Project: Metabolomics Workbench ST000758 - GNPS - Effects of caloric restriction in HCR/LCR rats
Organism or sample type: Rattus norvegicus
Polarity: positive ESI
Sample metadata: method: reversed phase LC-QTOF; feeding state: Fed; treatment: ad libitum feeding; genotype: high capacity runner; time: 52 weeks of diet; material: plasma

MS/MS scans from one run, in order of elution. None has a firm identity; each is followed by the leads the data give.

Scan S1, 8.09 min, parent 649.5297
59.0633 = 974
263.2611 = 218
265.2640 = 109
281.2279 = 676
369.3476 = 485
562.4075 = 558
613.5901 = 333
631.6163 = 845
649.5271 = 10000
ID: The ion is C42H69N2O3+. Another ion of the same compound would help confirm this.

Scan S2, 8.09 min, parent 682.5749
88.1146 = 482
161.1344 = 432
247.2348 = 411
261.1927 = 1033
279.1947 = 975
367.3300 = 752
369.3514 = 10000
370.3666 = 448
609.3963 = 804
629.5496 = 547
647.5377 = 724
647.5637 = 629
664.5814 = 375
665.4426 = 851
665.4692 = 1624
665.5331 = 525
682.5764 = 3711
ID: Tentative composition C44H76NO4+.
Peak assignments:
- 279.1947 = C17H27O3+
- 369.3514 = C27H45+
- 370.3666 = C23H48NO2+
- 629.5496 = C41H73O4+ (loss of C3H3N)
- 647.5377 = C44H71O3+ (loss of H2O + NH3)
- 682.5764 = precursor
Candidates, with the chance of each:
- C=CC=CC=CCCCCCCCCCC(=O)OC1CCC2(C)C(=CCC3CCCC(C(C)CCCC(C)COC=O)C(C)CCC32)C1 as [M+NH4]+ 10%
- C=C(C)C1CCC2(CCN(CCC)CCC)CCC3(C)C(CCC4C5(C)CCC(OC(=O)CC(C)(C)CC(=O)O)C(C)(C)C5CCC43C)C12 as [M+H]+ 4%
- not listed 86%

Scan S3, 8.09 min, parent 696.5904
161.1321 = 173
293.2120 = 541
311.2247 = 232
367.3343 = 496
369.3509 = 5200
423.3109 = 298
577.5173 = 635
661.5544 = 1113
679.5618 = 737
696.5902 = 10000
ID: C45H78NO4+; most likely C45H74O4 as [M+NH4]+. No structure assigned.
Peak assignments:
- 293.2120 = C18H29O3+
- 369.3509 = C27H45+
- 577.5173 = C37H69O4+
- 661.5544 = C45H73O3+ (loss of H2O + NH3)
- 696.5902 = precursor

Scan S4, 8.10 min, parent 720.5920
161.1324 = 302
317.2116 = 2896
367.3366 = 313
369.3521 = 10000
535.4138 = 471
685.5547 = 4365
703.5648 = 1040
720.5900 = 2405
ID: [M+NH4]+ of C47H74O4; best candidate, uncertain: CCCCCC(O)C=CC1C(=O)C=CC1CC=CCCCC(=O)OC1CCC2(C)C(=CCC3C2CCC2(C)C(C(C)CCCC(C)C)CCC32)C1.
Peak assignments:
- 317.2116 = C20H29O3+
- 369.3521 = C27H45+
- 535.4138 = C36H55O3+
- 685.5547 = C47H73O3+ (loss of H2O + NH3)
- 703.5648 = C47H75O4+ (loss of NH3)
- 720.5900 = precursor
Candidates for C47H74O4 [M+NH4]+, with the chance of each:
- CCCCCC(O)C=CC1C(=O)C=CC1CC=CCCCC(=O)OC1CCC2(C)C(=CCC3C2CCC2(C)C(C(C)CCCC(C)C)CCC32)C1 59%
- not listed 41%

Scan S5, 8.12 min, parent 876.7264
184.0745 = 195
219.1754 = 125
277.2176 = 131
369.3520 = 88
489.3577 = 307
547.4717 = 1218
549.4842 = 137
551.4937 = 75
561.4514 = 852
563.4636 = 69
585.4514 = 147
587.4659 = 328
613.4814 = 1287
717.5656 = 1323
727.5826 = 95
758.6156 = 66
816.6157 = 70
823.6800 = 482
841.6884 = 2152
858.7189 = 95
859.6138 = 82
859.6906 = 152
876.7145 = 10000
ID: Tentative composition C53H98NO8+.
Peak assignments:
- 219.1754 = C15H23O+
- 277.2176 = C18H29O2+
- 369.3520 = C27H45+
- 489.3577 = C30H49O5+
- 547.4717 = C35H63O4+
- 561.4514 = C35H61O5+
- 587.4659 = C37H63O5+
- 717.5656 = C44H77O7+
- 823.6800 = C53H91O6+ (loss of 2 H2O + NH3)
- 841.6884 = C53H93O7+ (loss of H2O + NH3)
- 858.7189 = C53H96NO7+ (loss of H2O)

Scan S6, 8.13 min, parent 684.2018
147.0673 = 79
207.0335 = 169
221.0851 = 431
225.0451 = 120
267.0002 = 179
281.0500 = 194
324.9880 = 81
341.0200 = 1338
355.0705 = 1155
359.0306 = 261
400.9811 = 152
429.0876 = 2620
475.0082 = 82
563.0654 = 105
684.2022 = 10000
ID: Reads as siloxane background ion.

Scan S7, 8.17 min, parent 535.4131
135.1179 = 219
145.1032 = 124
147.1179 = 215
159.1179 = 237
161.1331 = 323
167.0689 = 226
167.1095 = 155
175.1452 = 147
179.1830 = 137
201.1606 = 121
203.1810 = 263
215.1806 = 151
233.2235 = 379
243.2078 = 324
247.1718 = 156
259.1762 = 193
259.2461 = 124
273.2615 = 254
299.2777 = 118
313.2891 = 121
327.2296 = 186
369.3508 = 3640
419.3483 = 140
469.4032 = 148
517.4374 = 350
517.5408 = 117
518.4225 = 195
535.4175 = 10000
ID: C36H55O3+; most likely C36H54O3 as [M+H]+. No structure assigned.
Peak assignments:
- 135.1179 = C10H15+
- 147.1179 = C11H15+
- 159.1179 = C12H15+
- 161.1331 = C12H17+
- 215.1806 = C16H23+
- 369.3508 = C27H45+
- 469.4032 = C32H53O2+ (loss of C4H2O)
- 535.4175 = precursor
Candidates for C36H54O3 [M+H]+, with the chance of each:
- CCOc1ccc(C(=O)OC2CCC3(C)C(=CCC4C3CCC3(C)C(C(C)CCCC(C)C)CCC43)C2)cc1 23%
- CC(C)CCCC(C)C1CCC2C3CC=C4CC(OC(=O)C(C)Oc5ccccc5)CCC4(C)C3CCC12C 12%
- CCCCCCCCC1CCC2C3CC=C4CC(OC(=O)C(C)Oc5ccccc5)CCC4(C)C3CCC12C 9%
- CCc1cccc(OC(=O)OC2CCC3(C)C(=CCC4C3CCC3(C)C(C(C)CCCC(C)C)CCC43)C2)c1 8%
- CCCCCCCCC1CCC2C3CC=C4CC(OC(=O)Oc5ccccc5CC)CCC4(C)C3CCC12C 6%
- not listed 42%

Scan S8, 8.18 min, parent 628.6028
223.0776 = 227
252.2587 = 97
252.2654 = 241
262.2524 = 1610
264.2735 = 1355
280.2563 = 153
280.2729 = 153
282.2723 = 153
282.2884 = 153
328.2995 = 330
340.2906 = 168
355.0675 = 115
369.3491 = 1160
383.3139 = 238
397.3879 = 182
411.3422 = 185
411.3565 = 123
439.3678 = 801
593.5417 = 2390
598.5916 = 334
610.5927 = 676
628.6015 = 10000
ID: Tentative composition C42H78NO2+. A better scan would help confirm this.

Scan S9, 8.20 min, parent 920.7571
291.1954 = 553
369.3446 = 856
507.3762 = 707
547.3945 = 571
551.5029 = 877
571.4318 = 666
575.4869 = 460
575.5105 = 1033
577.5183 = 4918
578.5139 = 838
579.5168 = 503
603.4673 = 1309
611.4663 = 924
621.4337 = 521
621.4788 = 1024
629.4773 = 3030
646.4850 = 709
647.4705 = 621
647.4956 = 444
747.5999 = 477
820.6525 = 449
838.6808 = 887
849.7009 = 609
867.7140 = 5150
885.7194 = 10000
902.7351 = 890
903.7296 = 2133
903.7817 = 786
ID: Tentative composition C55H102NO9+.
Peak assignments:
- 291.1954 = C18H27O3+
- 551.5029 = C35H67O4+
- 575.4869 = C33H67O7+
- 577.5183 = C37H69O4+
- 578.5139 = C36H68NO4+
- 621.4337 = C36H61O8+
- 838.6808 = C49H92NO9+ (loss of C6H10)
- 849.7009 = C55H93O6+ (loss of H9NO3)
- 867.7140 = C51H97NO9+•
- 885.7194 = C55H97O8+ (loss of H2O + NH3)
- 903.7296 = C55H99O9+ (loss of NH3)

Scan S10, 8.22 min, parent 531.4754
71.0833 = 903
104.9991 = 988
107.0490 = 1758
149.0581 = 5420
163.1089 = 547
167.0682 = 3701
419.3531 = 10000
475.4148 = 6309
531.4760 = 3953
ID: [M+H]+ of C35H62O3; probably Irganox 1076, CCCCCCCCCCCCCCCCCCOC(=O)CCc1cc(C(C)(C)C)c(O)c(C(C)(C)C)c1 or a near isomer. A better scan would help confirm this.
Peak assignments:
- 107.0490 = C7H7O+
- 419.3531 = C27H47O3+
- 475.4148 = C31H55O3+ (loss of C4H8)
- 531.4760 = precursor
Candidates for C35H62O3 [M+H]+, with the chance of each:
- Irganox 1076, CCCCCCCCCCCCCCCCCCOC(=O)CCc1cc(C(C)(C)C)c(O)c(C(C)(C)C)c1 39%
- octadecyl 3-(2,6-ditert-butyl-4-hydroxyphenyl)propanoate, CCCCCCCCCCCCCCCCCCOC(=O)CCc1c(C(C)(C)C)cc(O)cc1C(C)(C)C 6%
- not listed 55%

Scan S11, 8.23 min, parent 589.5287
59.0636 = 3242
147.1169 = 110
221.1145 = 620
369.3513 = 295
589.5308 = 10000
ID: The ion is C37H69N2O3+. Another ion of the same compound would help confirm this.

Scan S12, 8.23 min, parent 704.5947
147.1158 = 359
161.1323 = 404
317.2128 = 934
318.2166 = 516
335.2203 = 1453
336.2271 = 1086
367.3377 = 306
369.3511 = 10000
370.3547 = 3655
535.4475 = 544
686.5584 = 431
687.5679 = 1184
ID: Tentative composition C47H78NO3+.
Peak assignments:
- 161.1323 = C12H17+
- 317.2128 = C20H29O3+
- 369.3511 = C27H45+

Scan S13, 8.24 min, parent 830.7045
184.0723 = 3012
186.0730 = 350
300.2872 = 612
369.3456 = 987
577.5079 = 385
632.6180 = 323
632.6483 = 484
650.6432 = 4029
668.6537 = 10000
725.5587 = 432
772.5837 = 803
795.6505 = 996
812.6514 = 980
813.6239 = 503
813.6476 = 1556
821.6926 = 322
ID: Precursor loses C6H10O5 to 668.6537, C6H12O6 to 650.6432.

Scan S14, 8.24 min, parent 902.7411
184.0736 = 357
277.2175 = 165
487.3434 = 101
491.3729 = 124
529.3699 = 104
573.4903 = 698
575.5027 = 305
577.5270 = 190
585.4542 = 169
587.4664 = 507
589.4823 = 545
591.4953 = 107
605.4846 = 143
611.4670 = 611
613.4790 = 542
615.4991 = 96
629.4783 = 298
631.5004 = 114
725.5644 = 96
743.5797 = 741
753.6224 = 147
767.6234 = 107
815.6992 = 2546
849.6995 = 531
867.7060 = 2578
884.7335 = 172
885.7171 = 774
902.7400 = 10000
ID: Tentative composition C55H100NO8+.
Peak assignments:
- 184.0736 = C9H12O4+•
- 277.2175 = C18H29O2+
- 491.3729 = C30H51O5+
- 573.4903 = C37H65O4+
- 575.5027 = C37H67O4+
- 585.4542 = C37H61O5+
- 587.4664 = C37H63O5+
- 589.4823 = C37H65O5+
- 629.4783 = C39H65O6+
- 743.5797 = C46H79O7+
- 753.6224 = C45H85O8+
- 815.6992 = C51H93NO6+•
- 849.6995 = C55H93O6+ (loss of 2 H2O + NH3)
- 867.7060 = C55H95O7+ (loss of H2O + NH3)
- 884.7335 = C55H98NO7+ (loss of H2O)
- 885.7171 = C55H97O8+ (loss of NH3)
- 902.7400 = precursor

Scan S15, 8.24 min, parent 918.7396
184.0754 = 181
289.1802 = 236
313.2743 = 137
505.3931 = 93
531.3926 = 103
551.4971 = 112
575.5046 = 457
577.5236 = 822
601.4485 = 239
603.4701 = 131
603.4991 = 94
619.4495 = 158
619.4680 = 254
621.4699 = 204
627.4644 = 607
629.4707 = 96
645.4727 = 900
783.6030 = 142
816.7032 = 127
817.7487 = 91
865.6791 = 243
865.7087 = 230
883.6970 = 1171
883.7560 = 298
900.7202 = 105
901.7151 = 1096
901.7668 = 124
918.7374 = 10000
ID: Tentative composition C55H100NO9+. A better scan would help confirm this.
Peak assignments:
- 184.0754 = C12H10NO+
- 289.1802 = C18H25O3+
- 313.2743 = C19H37O3+
- 575.5046 = C37H67O4+
- 577.5236 = C40H67NO+•
- 601.4485 = C37H61O6+
- 603.4991 = C38H67O5+
- 645.4727 = C39H65O7+
- 901.7151 = C55H97O9+ (loss of NH3)
- 918.7374 = precursor

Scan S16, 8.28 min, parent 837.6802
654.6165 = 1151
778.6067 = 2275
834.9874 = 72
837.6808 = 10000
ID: Likely the lipid SM 42:1;O2 (C47H95N2O6P, [M+Na]+).
Peak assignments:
- 778.6067 = C44H86NNaO6P+ (loss of C3H9N)
- 837.6808 = precursor

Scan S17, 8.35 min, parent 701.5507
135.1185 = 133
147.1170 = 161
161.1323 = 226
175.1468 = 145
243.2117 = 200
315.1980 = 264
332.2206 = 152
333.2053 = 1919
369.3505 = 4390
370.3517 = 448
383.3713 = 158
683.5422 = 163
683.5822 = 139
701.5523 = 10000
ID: Likely the lipid CE 18:3;O2 (C45H74O4, [M+Na]+). Another ion of the same compound would help confirm this.
Peak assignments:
- 161.1323 = C12H17+
- 243.2117 = C18H27+
- 701.5523 = precursor

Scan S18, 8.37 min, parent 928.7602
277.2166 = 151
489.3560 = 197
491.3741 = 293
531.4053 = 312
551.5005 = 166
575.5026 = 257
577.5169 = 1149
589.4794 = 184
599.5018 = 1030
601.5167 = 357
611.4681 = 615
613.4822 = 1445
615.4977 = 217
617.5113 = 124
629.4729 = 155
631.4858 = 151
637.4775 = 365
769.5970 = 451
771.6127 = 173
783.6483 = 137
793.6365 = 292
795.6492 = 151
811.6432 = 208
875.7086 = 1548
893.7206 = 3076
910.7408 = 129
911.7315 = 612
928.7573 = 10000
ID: Tentative composition C57H102NO8+.
Peak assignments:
- 277.2166 = C18H29O2+
- 489.3560 = C30H49O5+
- 491.3741 = C30H51O5+
- 531.4053 = C33H55O5+
- 575.5026 = C37H67O4+
- 577.5169 = C37H69O4+
- 599.5018 = C39H67O4+
- 601.5167 = C39H69O4+
- 611.4681 = C39H63O5+
- 613.4822 = C39H65O5+
- 615.4977 = C39H67O5+
- 769.5970 = C48H81O7+
- 771.6127 = C48H83O7+
- 783.6483 = C50H87O6+
- 795.6492 = C51H87O6+
- 811.6432 = C51H87O7+
- 893.7206 = C57H97O7+ (loss of H2O + NH3)
- 911.7315 = C57H99O8+ (loss of NH3)
- 928.7573 = precursor

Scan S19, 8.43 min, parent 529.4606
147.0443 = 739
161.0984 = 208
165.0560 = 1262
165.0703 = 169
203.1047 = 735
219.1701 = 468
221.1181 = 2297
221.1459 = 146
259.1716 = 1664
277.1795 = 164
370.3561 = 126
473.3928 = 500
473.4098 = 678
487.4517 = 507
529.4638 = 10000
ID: The ion is C35H61O3+. A better scan would help confirm this.
